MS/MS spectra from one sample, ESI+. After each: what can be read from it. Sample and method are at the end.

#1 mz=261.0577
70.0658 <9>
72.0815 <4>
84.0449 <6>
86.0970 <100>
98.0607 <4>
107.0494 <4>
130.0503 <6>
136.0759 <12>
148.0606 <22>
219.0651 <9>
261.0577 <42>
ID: Not annotated. Retention 2.0 min.

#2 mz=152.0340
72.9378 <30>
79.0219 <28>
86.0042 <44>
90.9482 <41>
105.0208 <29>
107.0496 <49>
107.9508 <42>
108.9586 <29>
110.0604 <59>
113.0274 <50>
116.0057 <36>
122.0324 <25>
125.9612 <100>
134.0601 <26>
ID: No annotation. Retention 2.2 min.

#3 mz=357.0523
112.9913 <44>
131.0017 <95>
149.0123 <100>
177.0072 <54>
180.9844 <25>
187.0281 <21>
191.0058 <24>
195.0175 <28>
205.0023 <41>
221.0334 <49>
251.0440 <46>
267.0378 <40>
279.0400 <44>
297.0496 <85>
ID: Likely metal adduct ion. Confidence 0.56. Retention 2.0 min.

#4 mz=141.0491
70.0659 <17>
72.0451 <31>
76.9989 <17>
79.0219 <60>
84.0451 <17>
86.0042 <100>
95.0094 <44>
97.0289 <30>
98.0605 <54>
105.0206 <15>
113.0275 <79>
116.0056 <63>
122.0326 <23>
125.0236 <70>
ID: Unassigned. Retention 2.3 min.

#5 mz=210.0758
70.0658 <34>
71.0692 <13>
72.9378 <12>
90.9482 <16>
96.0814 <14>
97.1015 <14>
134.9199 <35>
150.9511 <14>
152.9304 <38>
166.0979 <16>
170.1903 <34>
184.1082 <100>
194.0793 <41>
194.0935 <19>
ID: Small ions: 96.0814 C6H10N+, 70.0658 C4H8N+. Often a marker: 70.0658 (proline immonium); isomers are possible. Retention 1.8 min.

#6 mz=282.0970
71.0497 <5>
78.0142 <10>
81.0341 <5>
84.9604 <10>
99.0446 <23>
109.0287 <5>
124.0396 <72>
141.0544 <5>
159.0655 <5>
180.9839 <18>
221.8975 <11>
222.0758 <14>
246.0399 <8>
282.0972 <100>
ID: Mass differences fit C2H4O2 to 222.0758. Tentative formulas, best first: C13H16NO6+ 0.62. The first would be C13H15NO6 as [M+H]+. Assuming C13H16NO6+: fragment formulas: 222.0758 C11H12NO4+, 159.0655 C7H11O4+, 141.0544 C7H9O3+, 124.0396 C6H6NO2+, 109.0287 C6H5O2+, 99.0446 C5H7O2+, 81.0341 C5H5O+, 71.0497 C4H7O+. Retention 1.9 min.

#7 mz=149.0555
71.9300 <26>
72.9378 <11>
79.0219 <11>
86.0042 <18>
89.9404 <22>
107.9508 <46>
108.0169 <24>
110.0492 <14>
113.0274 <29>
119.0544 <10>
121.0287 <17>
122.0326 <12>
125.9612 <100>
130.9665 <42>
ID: Unassigned. Retention 2.1 min.

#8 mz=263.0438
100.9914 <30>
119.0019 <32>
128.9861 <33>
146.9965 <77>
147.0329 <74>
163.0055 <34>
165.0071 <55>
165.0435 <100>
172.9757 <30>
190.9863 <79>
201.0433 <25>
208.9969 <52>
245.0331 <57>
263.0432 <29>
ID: Mass differences fit H2O to 245.0331, C6H10O5 to 100.9914. Retention 2.3 min.

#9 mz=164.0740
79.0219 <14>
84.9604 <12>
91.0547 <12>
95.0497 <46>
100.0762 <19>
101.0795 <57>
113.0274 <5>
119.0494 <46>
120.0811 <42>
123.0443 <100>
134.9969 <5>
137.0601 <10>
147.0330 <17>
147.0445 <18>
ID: Best ion formula, uncertain: C6H14NO2S+. Some main peaks are unassigned, so the spectrum may be mixed. Retention 2.2 min.

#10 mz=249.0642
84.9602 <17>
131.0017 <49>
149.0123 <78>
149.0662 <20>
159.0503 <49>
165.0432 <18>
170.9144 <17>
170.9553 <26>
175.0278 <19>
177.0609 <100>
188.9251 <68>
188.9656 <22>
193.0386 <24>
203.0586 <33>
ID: Mass differences fit CH2O2 to 203.0586. Retention 2.0 min.

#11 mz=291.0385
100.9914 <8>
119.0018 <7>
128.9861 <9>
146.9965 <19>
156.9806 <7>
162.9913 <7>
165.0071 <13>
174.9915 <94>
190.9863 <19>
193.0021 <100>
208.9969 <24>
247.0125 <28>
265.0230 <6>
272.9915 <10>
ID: Likely metal adduct ion. Confidence 0.68. Retention 2.4 min.

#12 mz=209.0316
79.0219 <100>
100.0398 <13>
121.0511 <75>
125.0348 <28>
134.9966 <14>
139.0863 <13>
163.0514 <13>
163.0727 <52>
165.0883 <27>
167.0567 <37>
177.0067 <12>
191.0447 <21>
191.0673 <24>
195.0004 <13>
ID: Mass differences fit CH4O to 177.0067. Small ions: 125.0348 C5H5N2O2+, 121.0511 C5H5N4+, 100.0398 C4H6NO2+. Retention 1.8 min.

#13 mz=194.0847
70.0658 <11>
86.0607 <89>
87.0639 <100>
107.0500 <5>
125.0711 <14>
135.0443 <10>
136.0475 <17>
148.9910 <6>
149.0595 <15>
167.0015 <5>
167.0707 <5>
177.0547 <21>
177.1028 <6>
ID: Best ion formula, uncertain: C7H16NO3S+. Some main peaks are unassigned, so the spectrum may be mixed. Retention 2.0 min.

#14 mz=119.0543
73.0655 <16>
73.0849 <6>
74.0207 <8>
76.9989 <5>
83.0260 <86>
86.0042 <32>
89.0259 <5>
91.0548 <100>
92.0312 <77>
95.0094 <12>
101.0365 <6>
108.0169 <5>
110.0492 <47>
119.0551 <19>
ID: Small ions: 73.0655 C4H9O+. Retention 2.1 min.

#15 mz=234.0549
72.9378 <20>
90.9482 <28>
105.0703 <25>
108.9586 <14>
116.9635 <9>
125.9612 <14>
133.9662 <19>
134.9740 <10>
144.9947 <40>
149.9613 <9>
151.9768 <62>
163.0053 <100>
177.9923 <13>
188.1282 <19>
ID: Mass differences fit C4H8 to 177.9923. Retention 2.0 min.

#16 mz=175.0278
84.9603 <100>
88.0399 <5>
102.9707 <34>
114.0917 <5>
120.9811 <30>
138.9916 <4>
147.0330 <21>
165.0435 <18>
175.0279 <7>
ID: Probably not a sample metabolite as such: calcium adduct ion, CaC5H11O4+. Confidence 0.74. Retention 2.1 min.

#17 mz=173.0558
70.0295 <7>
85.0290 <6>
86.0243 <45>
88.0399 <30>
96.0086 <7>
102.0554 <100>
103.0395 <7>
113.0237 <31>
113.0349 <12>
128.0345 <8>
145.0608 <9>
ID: Tentatively methyl 2,6-dioxo-1,3-diazinane-4-carboxylate, COC(=O)C1CC(=O)NC(=O)N1 (C6H8N2O4, [M+H]+). Confidence 0.62. Retention 2.2 min.
Possible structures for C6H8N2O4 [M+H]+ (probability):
- methyl 2,6-dioxo-1,3-diazinane-4-carboxylate, COC(=O)C1CC(=O)NC(=O)N1 (62%)
- methyl 2-amino-4-isocyanato-4-oxobutanoate, COC(=O)C(N)CC(=O)N=C=O (8%)
- 2-(2,6-dioxo-1,3-diazinan-4-yl)acetic acid, O=C(O)CC1CC(=O)NC(=O)N1 (4%)
- other (26%)
Peak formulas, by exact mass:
- 145.0608: C5H9N2O3+
- 128.0345: C5H6NO3+
- 113.0349: C4H5N2O2+
- 113.0237: C5H5O3+
- 103.0395: C4H7O3+
- 102.0554: C4H8NO2+
- 96.0086: C4H2NO2+
- 88.0399: C3H6NO2+
- 86.0243: C3H4NO2+
- 85.0290: C4H5O2+
- 70.0295: C3H4NO+

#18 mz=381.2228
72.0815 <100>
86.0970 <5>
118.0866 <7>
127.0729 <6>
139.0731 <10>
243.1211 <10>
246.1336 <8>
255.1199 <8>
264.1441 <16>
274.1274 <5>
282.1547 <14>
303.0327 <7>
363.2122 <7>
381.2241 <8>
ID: Tentative formulas, best first: C16H33N2O8+ 0.51. The first would be C16H32N2O8 as [M+H]+. Assuming C16H33N2O8+: peaks explained: 363.2122 C16H31N2O7+, 282.1547 C11H24NO7+, 264.1441 C11H22NO6+, 255.1199 C8H19N2O7+, 246.1336 C11H20NO5+, 118.0866 C5H12NO2+, 86.0970 C5H12N+, 72.0815 C4H10N+. Retention 1.8 min.

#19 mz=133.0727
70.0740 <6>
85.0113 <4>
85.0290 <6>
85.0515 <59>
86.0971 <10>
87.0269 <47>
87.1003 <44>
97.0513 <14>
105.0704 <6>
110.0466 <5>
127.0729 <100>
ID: Mass differences fit 2 H2O to 97.0513. Retention 1.7 min.

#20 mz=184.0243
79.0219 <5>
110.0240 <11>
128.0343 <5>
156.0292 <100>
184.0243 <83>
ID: Best ion formula, uncertain: C7H6NO5+. The call may need more than this one scan. Confidence 0.81. Retention 1.6 min.
Possible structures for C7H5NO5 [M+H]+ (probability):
- Chelidamic acid, O=C(O)c1cc(=O)cc(C(=O)O)[nH]1 (17%)
- 6-formyloxy-4-oxo-1H-pyridine-2-carboxylic acid, O=COc1cc(=O)cc(C(=O)O)[nH]1 (3%)
- Enaminomycin A, NC1=C(C(=O)O)C(=O)C2OC2C1=O (3%)
- other (77%)
Peak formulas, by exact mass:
- 184.0243: precursor
- 156.0292: C6H6NO4+
- 128.0343: C5H6NO3+
- 110.0240: C5H4NO2+

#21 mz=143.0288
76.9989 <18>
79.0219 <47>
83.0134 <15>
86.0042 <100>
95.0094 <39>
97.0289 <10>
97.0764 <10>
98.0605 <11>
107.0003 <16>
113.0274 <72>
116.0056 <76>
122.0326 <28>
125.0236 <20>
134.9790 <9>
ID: No annotation. Retention 2.1 min.

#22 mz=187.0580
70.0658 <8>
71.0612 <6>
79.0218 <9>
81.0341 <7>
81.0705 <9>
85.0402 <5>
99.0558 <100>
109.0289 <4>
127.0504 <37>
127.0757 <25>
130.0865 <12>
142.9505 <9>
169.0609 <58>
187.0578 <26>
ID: Best ion formula, uncertain: C6H12NaO5+. The call may need more than this one scan. Some main peaks are unassigned, so the spectrum may be mixed. Retention 1.8 min.

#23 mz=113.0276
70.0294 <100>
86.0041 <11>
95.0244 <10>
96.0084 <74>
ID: No annotation. Retention 2.2 min.

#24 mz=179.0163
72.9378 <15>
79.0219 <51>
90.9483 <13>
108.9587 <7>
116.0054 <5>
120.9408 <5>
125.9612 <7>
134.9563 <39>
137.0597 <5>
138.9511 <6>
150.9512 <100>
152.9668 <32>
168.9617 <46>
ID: Likely inorganic or metal-containing ion. Confidence 0.80. Retention 1.6 min.

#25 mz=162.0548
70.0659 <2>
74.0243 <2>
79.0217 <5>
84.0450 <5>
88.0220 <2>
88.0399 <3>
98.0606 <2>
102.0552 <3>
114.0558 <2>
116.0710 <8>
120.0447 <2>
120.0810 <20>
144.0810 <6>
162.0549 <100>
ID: Composition C9H8NO2+; not identified further. This scan alone may not settle the call. Retention 1.7 min.

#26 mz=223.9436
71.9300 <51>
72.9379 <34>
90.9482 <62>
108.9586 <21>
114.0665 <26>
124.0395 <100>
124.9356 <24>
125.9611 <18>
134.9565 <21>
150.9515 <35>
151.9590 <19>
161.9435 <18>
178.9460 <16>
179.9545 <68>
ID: Likely inorganic or metal-containing ion. Confidence 0.80. Retention 1.6 min.

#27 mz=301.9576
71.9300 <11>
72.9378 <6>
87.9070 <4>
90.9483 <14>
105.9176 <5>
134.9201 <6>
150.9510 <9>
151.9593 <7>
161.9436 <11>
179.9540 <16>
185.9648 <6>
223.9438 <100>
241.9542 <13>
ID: Likely inorganic or metal-containing ion. Confidence 0.80. Retention 1.6 min.

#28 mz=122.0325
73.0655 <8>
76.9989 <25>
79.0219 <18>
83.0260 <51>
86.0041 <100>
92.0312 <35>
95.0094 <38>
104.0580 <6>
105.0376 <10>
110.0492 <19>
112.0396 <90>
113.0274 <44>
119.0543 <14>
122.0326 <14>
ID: Unknown. Retention 2.2 min.

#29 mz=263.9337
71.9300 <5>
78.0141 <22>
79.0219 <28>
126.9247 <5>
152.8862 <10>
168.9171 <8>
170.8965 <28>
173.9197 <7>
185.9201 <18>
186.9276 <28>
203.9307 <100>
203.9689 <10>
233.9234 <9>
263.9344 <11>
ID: Likely inorganic or metal-containing ion. Confidence 0.80. Retention 1.6 min.

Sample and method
Organism listed for the study: Streptomyces
Mass spectrometer: Q Exactive
Sample: genotype: wild type; extract: methanol
Title: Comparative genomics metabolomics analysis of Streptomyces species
